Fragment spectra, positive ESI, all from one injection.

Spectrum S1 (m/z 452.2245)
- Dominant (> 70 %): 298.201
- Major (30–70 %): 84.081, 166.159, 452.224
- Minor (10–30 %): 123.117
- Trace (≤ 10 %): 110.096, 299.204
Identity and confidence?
Tentatively COC(=O)CCC(=O)OCCN1C(C)(C)CC(OC(=O)CCC(=O)OC)CC1(C)C (C21H35NO8, [M+Na]+). tR 202 s.
Annotated peaks: 84.081 C5H10N+; 110.096 C7H12N+; 123.117 C9H15+; 166.159 C11H20N+; 298.201 C16H28NO4+; 452.224 C21H35NNaO8+ precursor
Chance of each structure for C21H35NO8 [M+Na]+: COC(=O)CCC(=O)OCCN1C(C)(C)CC(OC(=O)CCC(=O)OC)CC1(C)C: 0.52; not listed: 0.48

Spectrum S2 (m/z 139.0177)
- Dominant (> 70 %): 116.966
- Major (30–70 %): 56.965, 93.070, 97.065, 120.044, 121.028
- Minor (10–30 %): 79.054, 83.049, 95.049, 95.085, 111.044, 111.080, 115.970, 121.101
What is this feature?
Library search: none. No confident formula. tR 209 s.

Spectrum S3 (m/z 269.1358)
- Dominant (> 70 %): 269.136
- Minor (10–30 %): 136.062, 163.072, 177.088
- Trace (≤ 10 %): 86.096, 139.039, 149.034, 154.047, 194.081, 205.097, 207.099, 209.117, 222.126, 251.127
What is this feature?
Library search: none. No confident formula. Low-mass fragments fit 136.062 C5H6N5+, 86.096 C5H12N+. Possible markers: 136.062 (protonated adenine), 86.096 (leucine or isoleucine immonium). tR 205 s.

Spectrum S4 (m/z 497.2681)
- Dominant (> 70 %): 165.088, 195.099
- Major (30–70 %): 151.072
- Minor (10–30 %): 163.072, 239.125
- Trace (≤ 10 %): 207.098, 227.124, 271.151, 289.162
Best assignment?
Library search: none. No confident formula. tR 195 s.

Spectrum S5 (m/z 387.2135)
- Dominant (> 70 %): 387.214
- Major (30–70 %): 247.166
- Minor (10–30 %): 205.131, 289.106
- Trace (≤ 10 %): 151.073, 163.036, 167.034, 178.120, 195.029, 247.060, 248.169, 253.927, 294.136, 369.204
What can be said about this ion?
Tentative composition C21H32NaO5+. tR 212 s.

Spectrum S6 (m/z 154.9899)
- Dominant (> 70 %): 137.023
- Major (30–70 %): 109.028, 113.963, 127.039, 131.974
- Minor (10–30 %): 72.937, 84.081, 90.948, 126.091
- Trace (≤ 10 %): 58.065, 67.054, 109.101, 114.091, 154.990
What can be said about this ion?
Probably not a sample metabolite as such: iron adduct ion, FeC4H7N2O+. This scan alone may not settle the call. tR 202 s.

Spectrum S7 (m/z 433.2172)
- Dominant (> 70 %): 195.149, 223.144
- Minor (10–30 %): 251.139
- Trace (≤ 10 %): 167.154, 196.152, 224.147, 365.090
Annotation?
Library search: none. Formula candidates: C19H33N2O9+, score 0.40. Low-mass fragments fit 167.154 C10H19N2+. tR 206 s.

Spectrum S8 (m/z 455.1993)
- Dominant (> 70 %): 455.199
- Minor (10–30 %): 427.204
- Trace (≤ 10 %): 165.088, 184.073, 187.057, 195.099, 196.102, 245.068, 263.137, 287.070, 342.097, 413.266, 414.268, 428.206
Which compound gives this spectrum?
Tentative composition C19H32N2NaO9+. tR 207 s.
Annotated peaks: 165.088 C8H14NaO2+; 184.073 C10H11NNaO+; 187.057 C6H12NaO5+; 195.099 C9H16NaO3+; 263.137 C12H20N2NaO3+; 427.204 C18H32N2NaO8+ loss of CO; 455.199 C19H32N2NaO9+ precursor

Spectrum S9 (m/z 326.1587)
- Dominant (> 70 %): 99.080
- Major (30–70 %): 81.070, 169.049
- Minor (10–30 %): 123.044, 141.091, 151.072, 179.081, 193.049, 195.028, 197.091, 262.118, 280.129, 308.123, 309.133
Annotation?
Tentatively 11-Hydroxycurvularin, CC1CCCC(O)CC(=O)c2c(O)cc(O)cc2CC(=O)O1 (C16H20O6, [M+NH4]+). tR 204 s.
Annotated peaks: 81.070 C6H9+; 99.080 C6H11O+; 123.044 C7H7O2+; 141.091 C8H13O2+; 169.049 C8H9O4+; 193.049 C10H9O4+; 195.028 C9H7O5+; 309.133 C16H21O6+ loss of NH3
Chance of each structure for C16H20O6 [M+NH4]+: 11-Hydroxycurvularin, CC1CCCC(O)CC(=O)c2c(O)cc(O)cc2CC(=O)O1: 0.52; Sumalactone A, CC(O)CC1CCCC(=O)c2c(O)cc(O)cc2CC(=O)O1: 0.04; Curvulone C, CC1CCCC(CC(=O)c2c(O)cc(O)cc2CC(=O)O)O1: 0.03; not listed: 0.41

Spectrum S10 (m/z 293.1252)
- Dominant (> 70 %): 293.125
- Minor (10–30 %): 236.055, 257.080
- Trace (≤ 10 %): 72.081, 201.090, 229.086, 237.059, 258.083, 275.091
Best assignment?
Tentatively Quinolactacin A, CCC(C)C1N=C(O)c2c1n(C)c1ccccc1c2=O (C16H18N2O2, [M+Na]+). Class: Quinolines and derivatives. tR 212 s.
Annotated peaks: 72.081 C4H10N+; 201.090 C13H13O2+ loss of C3H5N2Na; 236.055 C12H9N2NaO2+•; 293.125 C16H18N2NaO2+ precursor
Chance of each structure for C16H18N2O2 [M+Na]+: Quinolactacin A, CCC(C)C1N=C(O)c2c1n(C)c1ccccc1c2=O: 0.66; Quinolactacin E, CC(C)CC1NC(=O)c2c1n(C)c1ccccc1c2=O: 0.05; not listed: 0.29

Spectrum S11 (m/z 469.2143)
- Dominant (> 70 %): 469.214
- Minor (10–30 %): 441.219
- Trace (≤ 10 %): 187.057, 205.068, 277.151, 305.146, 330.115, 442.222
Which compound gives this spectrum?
Tentative composition C20H34N2NaO9+. tR 212 s.
Annotated peaks: 187.057 C6H12NaO5+; 205.068 C6H14NaO6+; 277.151 C13H22N2NaO3+; 305.146 C14H22N2NaO4+; 330.115 C12H21NNaO8+; 441.219 C19H34N2NaO8+ loss of CO; 469.214 C20H34N2NaO9+ precursor

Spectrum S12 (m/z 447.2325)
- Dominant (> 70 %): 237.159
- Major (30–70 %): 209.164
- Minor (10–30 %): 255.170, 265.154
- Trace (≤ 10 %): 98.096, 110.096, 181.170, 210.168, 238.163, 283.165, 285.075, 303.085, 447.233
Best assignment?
Tentative composition C20H35N2O9+. Another ion of the same compound would help confirm this. tR 210 s.
Annotated peaks: 98.096 C6H12N+; 110.096 C7H12N+; 181.170 C11H21N2+; 209.164 C12H21N2O+; 237.159 C13H21N2O2+; 255.170 C13H23N2O3+; 265.154 C14H21N2O3+; 283.165 C14H23N2O4+; 447.233 C20H35N2O9+ precursor

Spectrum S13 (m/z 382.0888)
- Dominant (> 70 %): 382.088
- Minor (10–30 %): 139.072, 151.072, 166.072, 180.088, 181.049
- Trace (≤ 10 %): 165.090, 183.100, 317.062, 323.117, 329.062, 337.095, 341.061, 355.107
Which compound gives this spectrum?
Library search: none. No confident formula. Low-mass fragments fit 166.072 C6H8N5O+. tR 198 s.

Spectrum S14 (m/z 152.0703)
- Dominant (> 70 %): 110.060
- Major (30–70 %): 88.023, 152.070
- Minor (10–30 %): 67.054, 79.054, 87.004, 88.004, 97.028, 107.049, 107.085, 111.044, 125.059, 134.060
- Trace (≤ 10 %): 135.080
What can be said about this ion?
C8H10NO2+; most likely C8H9NO2 as [M+H]+. No structure assigned. tR 195 s.
Annotated peaks: 67.054 C5H7+ loss of C3H3NO2; 79.054 C6H7+ loss of C2H3NO2; 97.028 C5H5O2+ loss of C3H5N; 107.049 C7H7O+ loss of CH3NO; 110.060 C6H8NO+ loss of C2H2O; 111.044 C6H7O2+ loss of C2H3N; 125.059 C7H9O2+ loss of HCN; 134.060 C8H8NO+ loss of H2O; 152.070 C8H10NO2+ precursor
Chance of each structure for C8H9NO2 [M+H]+: Acetaminophen, CC(=O)Nc1ccc(O)cc1: 0.27; 2-Acetamidophenol, CC(=O)Nc1ccccc1O: 0.06; not listed: 0.67

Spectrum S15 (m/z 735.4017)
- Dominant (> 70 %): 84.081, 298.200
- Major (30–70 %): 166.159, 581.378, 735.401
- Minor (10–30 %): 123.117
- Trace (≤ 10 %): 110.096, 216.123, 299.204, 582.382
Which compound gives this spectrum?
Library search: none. No confident formula. Low-mass fragments fit 166.159 C11H20N+, 123.117 C9H15+, 110.096 C7H12N+, 84.081 C5H10N+. Possible markers: 84.081 (lysine or pipecolate immonium). tR 209 s.

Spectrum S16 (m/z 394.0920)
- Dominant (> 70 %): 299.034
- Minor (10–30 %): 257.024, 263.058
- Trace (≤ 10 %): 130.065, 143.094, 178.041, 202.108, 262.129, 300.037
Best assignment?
C15H22Cl2N3O5+; most likely C15H18Cl2N2O5 as [M+NH4]+. No structure assigned. tR 197 s.
Annotated peaks: 130.065 C9H8N+; 178.041 C10H9ClN+; 202.108 C9H16NO4+; 257.024 C11H11Cl2N2O+; 263.058 C13H12ClN2O2+; 299.034 C13H13Cl2N2O2+ loss of C2H9NO3
Chance of each structure for C15H18Cl2N2O5 [M+NH4]+: CC(=O)Nc1ccc(C(O)C(COC(C)=O)NC(=O)C(Cl)Cl)cc1 (in silico): 0.20; not listed: 0.80

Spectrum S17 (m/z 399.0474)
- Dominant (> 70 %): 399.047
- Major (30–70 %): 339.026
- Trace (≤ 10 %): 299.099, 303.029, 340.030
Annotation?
C15H18Cl2N2NaO5+; most likely C15H18Cl2N2O5 as [M+Na]+. No structure assigned. Another ion of the same compound would help confirm this. tR 198 s.
Annotated peaks: 299.099 C14H16N2NaO4+ loss of CH2Cl2O; 303.029 C12H13Cl2N2O3+ loss of C3H5NaO2; 339.026 C13H14Cl2N2NaO3+ loss of C2H4O2; 399.047 C15H18Cl2N2NaO5+ precursor

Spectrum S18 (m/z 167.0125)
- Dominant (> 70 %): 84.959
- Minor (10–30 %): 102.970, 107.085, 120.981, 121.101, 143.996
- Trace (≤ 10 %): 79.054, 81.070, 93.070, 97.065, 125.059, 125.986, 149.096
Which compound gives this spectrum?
Reads as inorganic or metal-containing ion. tR 199 s.

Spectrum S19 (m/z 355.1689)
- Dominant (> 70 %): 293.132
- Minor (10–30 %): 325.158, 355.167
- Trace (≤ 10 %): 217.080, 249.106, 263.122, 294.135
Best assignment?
Tentative composition C12H24N6NaO5+. tR 200 s.
Annotated peaks: 249.106 C8H14N6NaO2+; 263.122 C9H16N6NaO2+ loss of C3H8O3; 293.132 C10H18N6NaO3+ loss of C2H6O2; 325.158 C11H22N6NaO4+ loss of CH2O; 355.167 C12H24N6NaO5+ precursor
Chance of each structure for C12H24N6O5 [M+Na]+: COCN(COC)c1nc(NCO)nc(N(COC)COC)n1: 0.20; COCNc1nc(N(CO)COC)nc(N(COC)COC)n1: 0.15; not listed: 0.65

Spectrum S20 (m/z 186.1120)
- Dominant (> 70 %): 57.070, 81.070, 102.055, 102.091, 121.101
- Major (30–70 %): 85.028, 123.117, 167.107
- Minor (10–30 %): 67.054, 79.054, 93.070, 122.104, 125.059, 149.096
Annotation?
C9H16NO3+; most likely C9H15NO3 as [M+H]+. No structure assigned. tR 202 s.
Annotated peaks: 57.070 C4H9+; 67.054 C5H7+; 79.054 C6H7+; 81.070 C6H9+; 85.028 C4H5O2+; 93.070 C7H9+ loss of C2H7NO3; 102.055 C4H8NO2+ loss of C5H8O; 102.091 C5H12NO+ loss of C4H4O2; 125.059 C7H9O2+ loss of C2H7NO
Chance of each structure for C9H15NO3 [M+H]+: CC(=O)CC(=O)NC(=O)CC(C)C (in silico): 0.07; 2-methyl-N-(3-oxobutanoyl)butanamide, CCC(C)C(=O)NC(=O)CC(C)=O: 0.06; N-(3-oxobutanoyl)pentanamide, CCCCC(=O)NC(=O)CC(C)=O: 0.04; not listed: 0.83

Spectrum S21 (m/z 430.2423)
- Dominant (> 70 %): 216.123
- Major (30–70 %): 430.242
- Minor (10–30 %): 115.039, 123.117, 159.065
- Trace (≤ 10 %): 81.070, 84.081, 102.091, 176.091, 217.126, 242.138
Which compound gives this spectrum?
[M+H]+ of C21H35NO8, probably COC(=O)CCC(=O)OCCN1C(C)(C)CC(OC(=O)CCC(=O)OC)CC1(C)C. tR 203 s.
Annotated peaks: 81.070 C6H9+; 84.081 C5H10N+ tetrahydropyridinium (piperidine type); 102.091 C5H12NO+; 115.039 C5H7O3+; 123.117 C9H15+; 159.065 C7H11O4+; 176.091 C7H14NO4+; 216.123 C10H18NO4+; 242.138 C12H20NO4+; 430.242 C21H36NO8+ precursor
Chance of each structure for C21H35NO8 [M+H]+: COC(=O)CCC(=O)OCCN1C(C)(C)CC(OC(=O)CCC(=O)OC)CC1(C)C: 0.78; not listed: 0.22

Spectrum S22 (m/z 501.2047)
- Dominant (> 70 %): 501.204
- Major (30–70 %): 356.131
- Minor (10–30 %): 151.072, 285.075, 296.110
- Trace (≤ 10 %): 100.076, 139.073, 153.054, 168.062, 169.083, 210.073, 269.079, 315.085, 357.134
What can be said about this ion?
C20H34N2NaO11+; most likely C20H34N2O11 as [M+Na]+. No structure assigned. tR 208 s.
Annotated peaks: 100.076 C5H10NO+; 139.073 C6H12NaO2+; 151.072 C7H12NaO2+; 153.054 C8H9O3+; 168.062 C6H11NNaO3+; 169.083 C7H14NaO3+; 210.073 C8H13NNaO4+; 269.079 C16H13O4+; 296.110 C12H19NNaO6+; 315.085 C17H15O6+; 356.131 C14H23NNaO8+; 501.204 C20H34N2NaO11+ precursor

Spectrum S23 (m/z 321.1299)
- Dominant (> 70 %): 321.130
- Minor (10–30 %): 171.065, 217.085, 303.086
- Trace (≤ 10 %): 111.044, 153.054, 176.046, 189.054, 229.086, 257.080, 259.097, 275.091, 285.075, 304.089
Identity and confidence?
Tentative composition C15H22NaO6+. tR 206 s.

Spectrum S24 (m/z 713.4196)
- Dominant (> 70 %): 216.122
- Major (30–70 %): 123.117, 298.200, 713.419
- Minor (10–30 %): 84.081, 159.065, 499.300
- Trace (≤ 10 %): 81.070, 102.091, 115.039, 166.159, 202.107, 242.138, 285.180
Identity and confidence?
Tentative composition C36H61N2O12+. tR 208 s.
Annotated peaks: 81.070 C6H9+; 84.081 C5H10N+; 102.091 C5H12NO+; 115.039 C5H7O3+; 123.117 C9H15+; 159.065 C7H11O4+; 166.159 C11H20N+; 202.107 C9H16NO4+; 216.122 C10H18NO4+; 242.138 C12H20NO4+; 285.180 C14H25N2O4+; 298.200 C16H28NO4+; 499.300 C25H43N2O8+; 713.419 C36H61N2O12+ precursor

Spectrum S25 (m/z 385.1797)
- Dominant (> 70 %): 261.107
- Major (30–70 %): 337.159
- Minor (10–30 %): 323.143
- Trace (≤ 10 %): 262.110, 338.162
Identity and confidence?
Tentative composition C13H26N6NaO6+. tR 204 s.
Annotated peaks: 261.107 C8H15N5O5+•; 323.143 C11H20N6NaO4+ loss of C2H6O2; 337.159 C12H22N6NaO4+ loss of CH4O2
Chance of each structure for C13H26N6O6 [M+Na]+: COCN(COC)c1nc(N(CO)CO)nc(N(COC)COC)n1: 0.32; COCN(CO)c1nc(N(CO)COC)nc(N(COC)COC)n1: 0.12; not listed: 0.56

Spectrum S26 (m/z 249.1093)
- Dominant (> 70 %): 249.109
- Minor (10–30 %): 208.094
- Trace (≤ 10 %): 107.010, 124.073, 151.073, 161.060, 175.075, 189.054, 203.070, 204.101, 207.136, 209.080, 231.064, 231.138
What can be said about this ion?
The ion is C12H18NaO4+. Another ion of the same compound would help confirm this. tR 215 s.

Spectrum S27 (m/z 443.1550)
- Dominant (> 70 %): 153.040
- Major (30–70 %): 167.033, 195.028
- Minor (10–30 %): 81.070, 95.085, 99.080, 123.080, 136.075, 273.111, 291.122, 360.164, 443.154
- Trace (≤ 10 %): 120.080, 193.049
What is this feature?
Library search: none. Formula candidates: C21H23N4O7+, score 0.59. Top candidate: [M+H]+ of C21H22N4O7. Under C21H23N4O7+: fragment formulas: 291.122 C16H19O5+, 273.111 C16H17O4+, 195.028 C9H7O5+, 193.049 C10H9O4+, 167.033 C8H7O4+, 153.040 C5H5N4O2+, 136.075 C8H10NO+, 123.080 C8H11O+, 120.080 C8H10N+, 99.080 C6H11O+, 95.085 C7H11+, 81.070 C6H9+. tR 215 s.

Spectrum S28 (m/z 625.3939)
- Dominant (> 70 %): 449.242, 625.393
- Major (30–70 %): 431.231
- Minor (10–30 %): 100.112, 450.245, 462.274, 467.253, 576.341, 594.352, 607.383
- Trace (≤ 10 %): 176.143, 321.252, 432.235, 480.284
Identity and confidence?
C35H53N4O6+; most likely C35H52N4O6 as [M+H]+. No structure assigned. tR 210 s.
Annotated peaks: 100.112 C6H14N+; 176.143 C12H18N+; 321.252 C19H33N2O2+; 449.242 C27H33N2O4+; 462.274 C28H36N3O3+; 467.253 C27H35N2O5+; 480.284 C28H38N3O4+; 576.341 C34H46N3O5+ loss of CH7NO; 594.352 C34H48N3O6+ loss of CH5N; 607.383 C35H51N4O5+ loss of H2O; 625.393 C35H53N4O6+ precursor
Chance of each structure for C35H52N4O6 [M+H]+: Citrinadin A, CNC12CN3C(C)CC(OC(=O)C(C(C)C)N(C)C)CC3CC1(O)C(C)(C)C1(C2)C(=O)Nc2c(C(=O)C3OC3(C)C)cccc21: 0.43; CCC(C)C(NC)C(=O)OC1CC(C)N2CC3(NC)CC4(C(=O)Nc5c(C(=O)C6OC6(C)C)cccc54)C(C)(C)C3(O)CC2C1 (in silico): 0.03; not listed: 0.54

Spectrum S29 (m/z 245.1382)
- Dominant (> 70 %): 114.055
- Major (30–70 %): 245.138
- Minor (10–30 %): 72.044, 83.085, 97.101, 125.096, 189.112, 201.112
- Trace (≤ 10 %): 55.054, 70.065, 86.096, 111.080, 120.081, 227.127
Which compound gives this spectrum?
Tentative composition C12H21O5+. This scan alone may not settle the call. tR 202 s.

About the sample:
Organism or sample type: Alternaria
Instrument: Q Exactive
Preparation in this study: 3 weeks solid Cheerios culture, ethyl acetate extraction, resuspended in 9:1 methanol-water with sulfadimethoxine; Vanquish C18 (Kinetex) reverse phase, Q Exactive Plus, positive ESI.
Time: 3 weeks
Extract: ethyl acetate
Material: fungal culture extract
Method: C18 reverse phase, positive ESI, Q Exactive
Project: Chemical and Genetic Fungal Diversity
Keywords: LCMS, ALTERNARIA
